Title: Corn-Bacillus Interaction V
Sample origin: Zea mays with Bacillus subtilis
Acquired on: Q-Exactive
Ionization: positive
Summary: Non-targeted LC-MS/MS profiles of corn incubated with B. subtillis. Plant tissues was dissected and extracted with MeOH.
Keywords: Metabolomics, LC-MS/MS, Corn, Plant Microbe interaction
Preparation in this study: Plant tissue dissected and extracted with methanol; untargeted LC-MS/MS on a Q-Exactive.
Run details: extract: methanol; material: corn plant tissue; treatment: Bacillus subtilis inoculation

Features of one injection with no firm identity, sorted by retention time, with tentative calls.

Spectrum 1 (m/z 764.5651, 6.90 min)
81.071 34
95.086 36 C7H11+
102.068 18
117.092 28
146.096 18 C10H12N+
198.977 30
482.318 28
575.504 60 C37H67O4+
576.520 27 C33H70NO6+
764.565 999 C42H79NNaO9+ precursor
Annotation: Probably HexCer 36:2;O3, C42H79NO9, as [M+Na]+. This scan alone may not settle the call.

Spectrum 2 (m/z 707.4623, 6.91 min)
81.070 102 C6H9+
93.070 63 C7H9+
95.086 132 C7H11+
134.982 999 CH5NaO4P+
495.265 93
573.487 140
595.469 531
596.474 302
597.485 263 C37H66NaO4+
707.459 178 C38H69NaO8P+ precursor
Annotation: Likely CCC=CCC=CCC=CCCCCCCCC(=O)OC(COC(=O)CCCCCCCCCCCCCCC)COP(=O)(O)OC or a close isomer (C38H69O8P, [M+Na]+). This ion alone may not settle the call.

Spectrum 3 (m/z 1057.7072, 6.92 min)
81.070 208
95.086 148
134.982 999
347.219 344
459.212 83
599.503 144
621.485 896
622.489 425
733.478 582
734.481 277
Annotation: Fragments with one fitting formula: 95.086 C7H11+, 81.070 C6H9+. No formula scored well. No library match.

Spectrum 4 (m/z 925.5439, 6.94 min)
477.262 380
515.251 336
521.252 999
522.267 300
538.237 214
556.203 371 C29H31N3NaO7+
571.241 300 C31H36N2NaO7+
629.226 414 C36H34N2NaO7+
799.552 568
800.564 336 C54H74NO4+
Annotation: [M+Na]+ of C55H74N4O7; a weak lead is C=Cc1c(C)c2cc3nc(c4c5nc(cc6[nH]c(cc1[nH]2)c(C)c6CC)C(C)=C5C(=O)OC4(O)C(=O)OC)C(CCC(=O)OCC=C(C)CCCC(C)CCCC(C)CCCC(C)C)C3C or something close to it. This ion alone may not settle the call.

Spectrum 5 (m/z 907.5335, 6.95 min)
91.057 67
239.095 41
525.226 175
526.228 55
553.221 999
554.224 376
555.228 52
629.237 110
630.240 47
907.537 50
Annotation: Ion formula probably C55H72N4NaO6+.
Ranked candidates for C55H72N4O6 [M+Na]+: Pheophytin-b, C=Cc1c(C)c2cc3nc(c4c5[nH]c(cc6nc(cc1[nH]2)C(C=O)=C6CC)c(C)c5C(=O)C4C(=O)OC)C(CCC(=O)OCC=C(C)CCCC(C)CCCC(C)CCCC(C)C)C3C, p=0.13 | something else, p=0.87

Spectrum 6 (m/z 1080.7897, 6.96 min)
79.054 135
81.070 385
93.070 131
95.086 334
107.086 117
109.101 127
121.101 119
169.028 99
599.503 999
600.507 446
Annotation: Fragments with one fitting formula: 121.101 C9H13+, 109.101 C8H13+, 107.086 C8H11+, 95.086 C7H11+, 93.070 C7H9+, 81.070 C6H9+, 79.054 C6H7+. No formula scored well. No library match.

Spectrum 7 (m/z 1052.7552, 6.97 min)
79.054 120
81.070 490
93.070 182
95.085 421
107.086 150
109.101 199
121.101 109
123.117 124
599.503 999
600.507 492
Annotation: Fragments with one fitting formula: 123.117 C9H15+, 121.101 C9H13+, 109.101 C8H13+, 107.086 C8H11+, 95.085 C7H11+, 93.070 C7H9+, 81.070 C6H9+, 79.054 C6H7+. No formula scored well. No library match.

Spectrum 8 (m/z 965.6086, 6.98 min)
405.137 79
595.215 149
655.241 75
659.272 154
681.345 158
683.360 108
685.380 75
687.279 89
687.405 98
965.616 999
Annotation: No formula scored well. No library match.
